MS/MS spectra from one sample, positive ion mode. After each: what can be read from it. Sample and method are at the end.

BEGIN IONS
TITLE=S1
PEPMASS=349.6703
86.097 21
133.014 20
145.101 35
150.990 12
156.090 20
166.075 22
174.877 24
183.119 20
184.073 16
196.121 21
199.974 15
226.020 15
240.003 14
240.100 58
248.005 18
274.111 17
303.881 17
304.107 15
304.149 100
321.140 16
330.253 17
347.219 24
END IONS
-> Low-mass fragments fit 145.101 C11H13+, 86.097 C5H12N+. No confident formula. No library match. RT 7.9 min.

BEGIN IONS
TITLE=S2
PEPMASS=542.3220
86.095 14
104.107 51 C5H14NO+
105.109 3
125.005 3
146.984 12 C4H4O4P+
164.996 3
180.957 3
184.072 27
337.211 5
337.276 4
439.228 2
451.492 2
473.194 4
483.251 71 C23H41NaO7P+ (C3H9N lost)
484.177 2
484.255 19
502.268 2
502.330 5
539.315 39
539.817 17
540.319 8
542.324 100
END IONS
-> Probably LPC 18:2, C26H50NO7P, as [M+Na]+. Estimated probability 0.70. RT 8.0 min.

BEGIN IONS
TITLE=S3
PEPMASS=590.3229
86.095 7
104.107 37 C5H14NO+
105.115 2
125.000 2
146.982 7 C2H5NaO4P+
180.957 2
184.074 9
210.973 2
367.200 5 C18H33NaO4P+
385.281 5
407.256 2
503.189 3
531.251 76 C27H41NaO7P+ (C3H9N lost)
532.250 20
533.244 2
550.335 3
551.328 3
587.317 19
587.813 13
588.314 6
588.812 2
590.324 100 precursor
END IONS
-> Probably LPC 22:6, C30H50NO7P, as [M+Na]+. Estimated probability 0.82. RT 8.0 min.

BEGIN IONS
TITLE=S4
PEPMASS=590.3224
86.098 6
104.107 23 C5H14NO+
105.110 4
146.981 9
178.172 1
184.078 3
240.101 2 C15H14NO2+
301.179 1
367.198 4
368.212 2
385.273 2
407.254 2
503.186 2
531.159 2
531.247 48 C27H41NaO7P+ (C3H9N lost)
532.257 16 C27H42NaO7P+•
550.261 1
587.033 1
587.311 14
587.819 15
588.319 3
590.322 100 precursor
END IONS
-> A weak lead: LPC 22:6, C30H50NO7P, [M+Na]+. Estimated probability 0.59. RT 8.0 min.

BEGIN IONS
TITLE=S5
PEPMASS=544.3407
98.093 2
104.107 21 C5H14NO+
105.111 4
124.998 7
146.986 2
174.950 2
184.074 69 C5H15NO4P+
185.078 8
186.077 4
201.008 2
304.162 4
330.156 2
385.141 2
483.249 13
485.755 2
495.906 2
498.498 5
510.531 3
526.332 4 C28H49NO6P+ (H2O lost)
527.354 2
542.320 24
544.340 100 precursor
END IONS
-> A weak lead: LPC 20:4, C28H50NO7P, [M+H]+. This scan alone may not settle the call. Estimated probability 0.58. RT 8.0 min.

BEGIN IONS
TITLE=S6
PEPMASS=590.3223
86.096 8 C5H12N+
104.107 28 C5H14NO+
146.981 26 C2H5NaO4P+
165.021 8
184.067 7
198.970 7
205.022 7
261.080 7
364.150 8 C13H28NNaO7P+
367.192 9 C19H30NO4P+•
377.783 8
385.202 12
416.005 9
430.018 9
531.250 60 C27H41NaO7P+ (C3H9N lost)
532.236 10
532.264 20
532.316 8 C28H48NNaO5P+ (C2H2O2 lost)
587.307 14
587.975 8
588.318 8
590.322 100
END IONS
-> A weak lead: LPC 22:6, C30H50NO7P, [M+Na]+. Estimated probability 0.60. RT 8.0 min.

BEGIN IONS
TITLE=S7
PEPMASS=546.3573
86.094 3
124.999 8
149.015 3
158.944 3
183.987 4
184.074 100 C5H15NO4P+
208.963 4
258.108 4
273.949 3
310.020 4
317.949 3
326.055 4
364.270 3
388.954 4
441.010 4
443.480 3
453.042 4
470.896 4
526.505 10
535.484 4
544.340 8
546.351 33 precursor
END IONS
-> C28H53NO7P+; most likely C28H52NO7P as [M+H]+. No structure assigned. Estimated probability 0.82. RT 8.2 min.

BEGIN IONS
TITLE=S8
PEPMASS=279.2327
81.069 29 C6H9+
93.069 3
95.085 23 C7H11+
96.090 5
97.096 3
107.084 3
109.101 13 C8H13+
110.103 2
119.087 3 C9H11+
121.101 3 C9H13+
123.118 16 C9H15+
137.134 13 C10H17+
149.133 3 C11H17+
151.148 8 C11H19+
165.159 2
173.134 5
195.140 3
209.155 8 C13H21O2+ (C5H10 lost)
223.171 9
261.222 3 C18H29O+ (H2O lost)
262.225 3
279.231 100 precursor
END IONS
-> Composition C18H31O2+; not identified further. Class: Fatty Acyls. This scan alone may not settle the call. Estimated probability 0.98. RT 8.2 min.

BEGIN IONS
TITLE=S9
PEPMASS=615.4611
83.062 11
156.065 9
205.989 8
246.981 7
298.190 10
317.176 7 C19H25O4+
318.099 7
319.225 100 C18H32NaO3+
320.228 14
370.208 7
371.215 7
388.167 7
429.265 7
437.267 11
451.168 7
497.299 8
511.758 7
518.312 7
563.259 7
573.856 10
594.324 10
597.417 8
END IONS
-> Ion formula probably C36H64NaO6+. Estimated probability 0.57. RT 8.3 min.

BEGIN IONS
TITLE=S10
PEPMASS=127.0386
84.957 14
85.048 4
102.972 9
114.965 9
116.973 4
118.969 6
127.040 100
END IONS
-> Ion formula probably C6H7O3+. This scan alone may not settle the call. RT 8.3 min.

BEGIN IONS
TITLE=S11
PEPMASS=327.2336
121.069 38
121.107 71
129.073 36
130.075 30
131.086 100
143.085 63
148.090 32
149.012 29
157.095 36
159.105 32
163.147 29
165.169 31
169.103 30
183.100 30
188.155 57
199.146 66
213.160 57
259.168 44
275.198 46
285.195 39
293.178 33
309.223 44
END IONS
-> Neutral losses: H2O to 309.223. Low-mass fragments fit 131.086 C10H11+. No confident formula. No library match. RT 8.3 min.

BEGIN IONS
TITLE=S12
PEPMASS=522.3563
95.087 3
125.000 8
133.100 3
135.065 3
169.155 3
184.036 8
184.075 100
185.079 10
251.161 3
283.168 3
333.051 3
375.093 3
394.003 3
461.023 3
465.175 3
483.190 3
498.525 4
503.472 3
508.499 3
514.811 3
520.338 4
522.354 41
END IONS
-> Composition C26H53NO7P+; not identified further. RT 8.3 min.

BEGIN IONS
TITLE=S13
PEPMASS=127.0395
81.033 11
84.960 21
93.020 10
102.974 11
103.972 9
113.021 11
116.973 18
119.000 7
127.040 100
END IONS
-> Ion formula probably C6H7O3+. RT 8.4 min.

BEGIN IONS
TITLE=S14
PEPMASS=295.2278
85.065 7 C5H9O+
93.069 7
95.084 4
99.081 7 C6H11O+
117.074 4
121.102 9 C9H13+
135.116 13
151.110 5
161.128 5
179.144 60 C12H19O+
180.146 8
197.155 4
203.109 4
230.994 4
259.202 5
260.206 5
272.050 3
274.105 4
277.183 8
277.218 100 C18H29O2+ (H2O lost)
278.223 15
293.222 4
END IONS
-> Composition C18H31O3+; not identified further. This scan alone may not settle the call. Estimated probability 0.97. RT 8.5 min.

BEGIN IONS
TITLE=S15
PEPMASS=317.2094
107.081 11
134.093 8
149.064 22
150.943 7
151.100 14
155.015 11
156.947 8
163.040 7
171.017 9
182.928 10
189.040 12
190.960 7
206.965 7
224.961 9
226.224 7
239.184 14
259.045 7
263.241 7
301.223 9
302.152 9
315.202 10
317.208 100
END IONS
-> Composition C18H30NaO3+; not identified further. Another ion of the same compound would help confirm this. RT 8.5 min.

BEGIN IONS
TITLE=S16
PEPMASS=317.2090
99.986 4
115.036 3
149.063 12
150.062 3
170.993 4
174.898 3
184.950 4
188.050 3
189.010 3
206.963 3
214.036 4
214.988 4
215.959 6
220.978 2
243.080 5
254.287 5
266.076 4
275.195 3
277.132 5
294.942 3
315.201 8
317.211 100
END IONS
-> Composition C18H30NaO3+; not identified further. Another ion of the same compound would help confirm this. RT 8.5 min.

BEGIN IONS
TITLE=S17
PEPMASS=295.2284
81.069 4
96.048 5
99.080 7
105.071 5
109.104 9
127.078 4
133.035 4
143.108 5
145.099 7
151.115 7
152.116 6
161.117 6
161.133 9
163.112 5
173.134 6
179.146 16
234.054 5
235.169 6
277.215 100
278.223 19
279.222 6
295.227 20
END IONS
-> Composition C18H31O3+; not identified further. RT 8.5 min.

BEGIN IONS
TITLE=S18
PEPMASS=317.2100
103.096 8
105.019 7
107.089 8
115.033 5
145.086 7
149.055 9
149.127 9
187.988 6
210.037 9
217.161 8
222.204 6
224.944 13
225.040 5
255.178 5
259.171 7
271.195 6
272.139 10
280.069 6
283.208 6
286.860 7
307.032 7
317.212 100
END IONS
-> Low-mass fragments fit 145.086 C7H13O3+, 105.019 C3H5O4+. No confident formula. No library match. RT 8.5 min.

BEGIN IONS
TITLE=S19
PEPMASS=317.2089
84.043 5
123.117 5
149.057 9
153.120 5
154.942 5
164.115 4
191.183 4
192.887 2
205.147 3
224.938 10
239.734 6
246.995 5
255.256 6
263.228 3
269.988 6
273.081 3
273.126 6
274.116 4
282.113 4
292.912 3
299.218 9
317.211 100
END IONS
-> Composition C18H30NaO3+; not identified further. Another ion of the same compound would help confirm this. RT 8.6 min.

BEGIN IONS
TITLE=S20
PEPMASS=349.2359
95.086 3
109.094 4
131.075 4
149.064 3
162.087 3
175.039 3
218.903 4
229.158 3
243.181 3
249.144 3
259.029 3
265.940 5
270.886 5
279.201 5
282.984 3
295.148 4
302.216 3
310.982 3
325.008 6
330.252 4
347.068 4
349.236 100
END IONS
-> Ion formula probably C19H34NaO4+. Another ion of the same compound would help confirm this. RT 8.6 min.

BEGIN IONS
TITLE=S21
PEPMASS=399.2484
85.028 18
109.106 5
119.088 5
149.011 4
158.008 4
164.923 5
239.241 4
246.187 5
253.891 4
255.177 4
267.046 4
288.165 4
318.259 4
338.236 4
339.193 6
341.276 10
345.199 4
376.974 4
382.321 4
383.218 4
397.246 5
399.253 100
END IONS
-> Low-mass fragments fit 85.028 C4H5O2+. No confident formula. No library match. RT 8.7 min.

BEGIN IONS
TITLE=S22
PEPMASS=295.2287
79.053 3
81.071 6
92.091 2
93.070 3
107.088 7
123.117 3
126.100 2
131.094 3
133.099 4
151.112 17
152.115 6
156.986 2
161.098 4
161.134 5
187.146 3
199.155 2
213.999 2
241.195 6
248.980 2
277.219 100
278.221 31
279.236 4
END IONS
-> Ion formula probably C18H31O3+. RT 8.7 min.

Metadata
Species: Mus musculus
MS platform: Bruker impact HD (Q-TOF)
Preparation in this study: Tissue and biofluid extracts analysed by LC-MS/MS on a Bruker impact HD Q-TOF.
Material: maternal liver
Treatment: saline (vehicle control)
Time: embryonic day 17.5
Dataset: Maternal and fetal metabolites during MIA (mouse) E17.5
Tags: Microbiome, pregnancy, fetomaternal
Accession: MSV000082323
